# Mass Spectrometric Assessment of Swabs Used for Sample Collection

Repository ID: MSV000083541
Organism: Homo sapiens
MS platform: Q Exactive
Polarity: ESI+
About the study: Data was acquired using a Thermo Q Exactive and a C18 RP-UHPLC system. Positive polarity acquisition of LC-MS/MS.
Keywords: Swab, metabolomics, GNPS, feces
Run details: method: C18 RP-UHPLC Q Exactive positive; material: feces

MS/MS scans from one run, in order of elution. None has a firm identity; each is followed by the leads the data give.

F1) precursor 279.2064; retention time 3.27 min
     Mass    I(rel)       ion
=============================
  55.0548     0.210   C4H7+
  59.0495     0.042  C3H7O+
  83.0493     0.093  C5H7O+
 101.0598     0.377 C5H9O2+
 123.0918     0.199 C7H11N2+
 134.0961     0.036 C9H12N+
 179.1544     0.405 C11H19N2+
 204.1387     0.038 C13H18NO+
 223.1441     0.080 C12H19N2O2+
 279.2068     1.000 C16H27N2O2+ (precursor)
Result: Tentative composition C16H27N2O2+.

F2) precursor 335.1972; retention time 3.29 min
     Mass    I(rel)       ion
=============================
  55.0548     0.060   C4H7+
  83.0858     0.060  C6H11+
 122.0967     0.200 C8H12N+
 126.0915     0.092 C7H12NO+
 150.0917     0.707 C9H12NO+
 166.0865     0.542 C9H12NO2+
 167.0894     0.061
 192.1017     0.154 C11H14NO2+
 210.1129     1.000 C11H16NO3+
 335.1959     0.082 C18H27N2O4+ (precursor)
Result: Tentative composition C18H27N2O4+.

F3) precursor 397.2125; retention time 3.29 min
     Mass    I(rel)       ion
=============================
  55.0548     0.037
  83.0857     0.079  C6H11+
 126.0915     0.122 C7H12NO+
 150.0914     0.021
 190.0864     0.029
 212.1072     0.022
 272.1282     1.000 C16H18NO3+
 273.1315     0.107
 351.1710     0.044 C21H23N2O3+
 397.2176     0.023
Result: Tentative composition C23H29N2O4+.

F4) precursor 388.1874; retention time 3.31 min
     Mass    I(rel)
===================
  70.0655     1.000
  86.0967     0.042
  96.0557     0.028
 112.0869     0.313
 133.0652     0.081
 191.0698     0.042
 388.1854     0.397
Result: Small ions: 70.0655 C4H8N+. Ranked ion formulas (unconfirmed): C20H26N3O5+ (87% of fragment height). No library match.

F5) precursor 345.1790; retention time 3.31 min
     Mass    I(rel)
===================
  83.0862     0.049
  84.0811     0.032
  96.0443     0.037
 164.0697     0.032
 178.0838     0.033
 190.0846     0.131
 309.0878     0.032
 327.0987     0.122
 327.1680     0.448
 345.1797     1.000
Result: Losses from the precursor: H2O to 327.1680. Small ions: 84.0811 C5H10N+, 83.0862 C6H11+. Ranked ion formulas (unconfirmed): C17H26N2NaO4+ (65% of fragment height). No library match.

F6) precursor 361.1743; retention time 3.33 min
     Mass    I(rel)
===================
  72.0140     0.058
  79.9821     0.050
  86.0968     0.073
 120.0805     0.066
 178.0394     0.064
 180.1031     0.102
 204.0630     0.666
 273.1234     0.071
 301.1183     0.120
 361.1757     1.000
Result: Small ions: 120.0805 C8H10N+, 86.0968 C5H12N+. Formula: undetermined. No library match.

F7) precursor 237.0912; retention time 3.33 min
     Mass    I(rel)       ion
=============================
  55.9347     0.044
  84.9598     0.049
 191.0861     0.154 C15H11+
 195.0806     0.045 C14H11O+
 201.9232     0.087
 203.9390     0.068
 209.0967     0.191 C15H13O+
 213.9230     0.389
 219.0814     0.345 C16H11O+
 237.0913     1.000 C16H13O2+ (precursor)
Result: Tentative composition C16H13O2+.

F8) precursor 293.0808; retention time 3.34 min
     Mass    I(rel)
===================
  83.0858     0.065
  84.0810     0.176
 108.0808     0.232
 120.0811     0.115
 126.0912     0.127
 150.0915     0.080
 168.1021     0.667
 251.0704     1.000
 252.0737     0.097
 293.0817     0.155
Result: Losses from the precursor: C2H2O to 251.0704. Ranked ion formulas (unconfirmed): C10H17N2O6S+ (89% of fragment height); C12H19Cl2N2O2+ (89% of fragment height). If right, neutral C10H16N2O6S, [M+H]+. Under C10H17N2O6S+: main product ions: 251.0704 C8H15N2O5S+, 168.1021 C9H14NO2+, 150.0915 C9H12NO+, 126.0912 C7H12NO+, 120.0811 C8H10N+, 108.0808 C7H10N+, 84.0810 C5H10N+, 83.0858 C6H11+. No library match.

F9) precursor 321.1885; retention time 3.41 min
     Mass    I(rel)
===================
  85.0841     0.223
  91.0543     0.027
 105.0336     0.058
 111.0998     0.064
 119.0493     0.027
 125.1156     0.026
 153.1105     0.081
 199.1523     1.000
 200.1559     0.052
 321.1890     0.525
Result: Ranked ion formulas (unconfirmed): C19H29O2S+ (63% of fragment height). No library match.

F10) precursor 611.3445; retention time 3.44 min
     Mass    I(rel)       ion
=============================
  89.0600     0.124
 124.0756     0.161 C7H10NO+
 142.0865     0.131 C7H12NO2+
 166.0865     0.235 C9H12NO2+
 180.1022     0.155 C10H14NO2+
 345.1813     1.000 C19H25N2O4+
 346.1857     0.086
 470.2651     0.421 C26H36N3O5+
 486.2609     0.226 C26H36N3O6+
 611.3454     0.342 C33H47N4O7+ (precursor)
Result: C33H47N4O7+; most likely C33H46N4O7 as [M+H]+. No structure assigned.
Structure candidates for C33H46N4O7 [M+H]+, most likely first: CCC1C(C=C2NC(Cc3[nH]c(CC4NC(=O)C(C(C)O)=C4C)c(C)c3CCC(=O)O)=C(CCC(=O)O)C2C)NC(=O)C1C 9%; CCC1C(CC2=NC(Cc3[nH]c(CC4NC(=O)C(CCO)=C4C)c(C)c3CCC(=O)O)C(CCC(=O)O)=C2C)NC(=O)C1C (in silico) 7%; CCC1=C(C)C(Cc2[nH]c(Cc3[nH]c(CC4NC(=O)C(C)C4CCO)c(C)c3CCC(=O)O)c(CCC(=O)O)c2C)NC1=O (in silico) 4%; other 80%

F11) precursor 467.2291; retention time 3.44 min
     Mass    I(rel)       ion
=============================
  86.0967     0.089 C5H12N+
 110.0714     0.149 C5H8N3+
 130.0654     0.179  C9H8N+
 150.0553     1.000 C8H8NO2+
 152.0708     0.172 C8H10NO2+
 159.0919     0.264 C10H11N2+
 263.1181     0.140 C17H15N2O+
 281.1289     0.248 C17H17N2O2+
 301.1541     0.411 C17H21N2O3+
 318.1815     0.358 C17H24N3O3+
Result: Tentative composition C25H31N4O5+.

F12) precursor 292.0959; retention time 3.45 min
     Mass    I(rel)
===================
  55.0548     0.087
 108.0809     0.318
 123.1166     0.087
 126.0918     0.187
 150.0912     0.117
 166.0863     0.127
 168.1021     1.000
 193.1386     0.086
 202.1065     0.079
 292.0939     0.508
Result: Small ions: 126.0918 C7H12NO+, 123.1166 C9H15+, 108.0809 C7H10N+, 55.0548 C4H7+. Ranked ion formulas (unconfirmed): C10H18N3O5S+ (81% of fragment height). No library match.

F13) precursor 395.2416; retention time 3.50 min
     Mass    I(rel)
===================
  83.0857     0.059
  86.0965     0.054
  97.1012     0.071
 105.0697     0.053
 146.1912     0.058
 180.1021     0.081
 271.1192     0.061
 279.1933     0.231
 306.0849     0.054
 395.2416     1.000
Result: Small ions: 105.0697 C8H9+, 97.1012 C7H13+, 86.0965 C5H12N+, 83.0857 C6H11+. Formula: undetermined. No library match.

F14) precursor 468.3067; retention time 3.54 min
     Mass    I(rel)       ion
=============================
 110.0715     0.697 C5H8N3+
 130.0652     0.146  C9H8N+
 150.0552     0.638 C8H8NO2+
 156.0771     1.000 C6H10N3O2+
 159.0922     0.110 C10H11N2+
 281.1288     0.132
 301.1552     0.205
 302.1594     0.161 C14H24NO6+
 344.1736     0.430
 468.3087     0.352 C24H42N3O6+ (precursor)
Result: Tentative composition C24H42N3O6+.

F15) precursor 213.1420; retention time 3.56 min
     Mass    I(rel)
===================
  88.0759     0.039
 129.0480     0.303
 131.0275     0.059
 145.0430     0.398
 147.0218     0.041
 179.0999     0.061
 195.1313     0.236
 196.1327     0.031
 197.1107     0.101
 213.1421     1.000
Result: Losses from the precursor: H2O to 195.1313. Formula: undetermined. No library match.
